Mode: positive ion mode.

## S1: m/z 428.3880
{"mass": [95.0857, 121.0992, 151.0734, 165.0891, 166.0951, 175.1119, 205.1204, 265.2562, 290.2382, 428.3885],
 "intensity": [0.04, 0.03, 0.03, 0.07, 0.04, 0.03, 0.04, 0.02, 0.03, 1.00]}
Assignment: Best ion formula, uncertain: C29H50NO+. Another ion of the same compound would help confirm this. RT = 587 s

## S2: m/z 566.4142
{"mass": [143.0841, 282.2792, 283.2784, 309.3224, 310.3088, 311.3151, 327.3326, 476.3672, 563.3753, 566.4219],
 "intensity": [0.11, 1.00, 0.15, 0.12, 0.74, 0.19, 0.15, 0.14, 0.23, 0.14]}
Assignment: Best ion formula, uncertain: C34H57NNaO4+. Another ion of the same compound would help confirm this. RT = 562 s

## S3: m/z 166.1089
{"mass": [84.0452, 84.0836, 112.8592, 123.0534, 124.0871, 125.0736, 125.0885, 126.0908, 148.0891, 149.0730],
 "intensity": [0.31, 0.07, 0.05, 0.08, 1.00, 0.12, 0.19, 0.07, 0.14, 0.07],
 "ion": ["", "", "", "", "C6H10N3+", "", "", "", "", ""]}
Assignment: Best ion formula, uncertain: C7H12N5+. This scan alone may not settle the call. (p = 0.69). RT = 562 s.
Possible structures for C7H11N5 [M+H]+ (probability): 2-(4,6-dimethylpyrimidin-2-yl)guanidine, Cc1cc(C)nc(N=C(N)N)n1, p=0.13; 2-(2,6-dimethylpyrimidin-4-yl)guanidine, Cc1cc(N=C(N)N)nc(C)n1, p=0.05; something else, p=0.82

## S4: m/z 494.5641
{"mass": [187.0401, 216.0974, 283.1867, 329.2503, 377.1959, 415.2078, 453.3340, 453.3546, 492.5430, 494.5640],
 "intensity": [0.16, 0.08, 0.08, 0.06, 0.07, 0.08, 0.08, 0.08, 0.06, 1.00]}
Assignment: Best ion formula, uncertain: C34H72N+. This scan alone may not settle the call. RT = 631 s

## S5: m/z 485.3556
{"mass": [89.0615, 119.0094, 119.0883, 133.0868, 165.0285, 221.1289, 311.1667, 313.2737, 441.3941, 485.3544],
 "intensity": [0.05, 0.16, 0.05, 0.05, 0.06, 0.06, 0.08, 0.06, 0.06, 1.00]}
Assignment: Not annotated. RT = 582 s

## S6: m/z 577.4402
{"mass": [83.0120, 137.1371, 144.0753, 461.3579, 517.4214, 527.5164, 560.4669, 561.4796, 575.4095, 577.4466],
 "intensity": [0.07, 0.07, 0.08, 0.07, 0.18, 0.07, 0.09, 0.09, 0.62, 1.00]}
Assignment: Precursor loses C2H4O2 to 517.4214. RT = 563 s

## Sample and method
Sample origin: Homo sapiens
Mass spectrometer: maXis impact HD
Study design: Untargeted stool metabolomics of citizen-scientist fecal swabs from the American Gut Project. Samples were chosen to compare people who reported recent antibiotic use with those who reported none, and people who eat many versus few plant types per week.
Extract: 90% ethanol-water
Material: stool (fecal swab)
Method: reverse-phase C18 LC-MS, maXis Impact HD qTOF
Project: American Gut Phase 1 - Metabolomics
Repository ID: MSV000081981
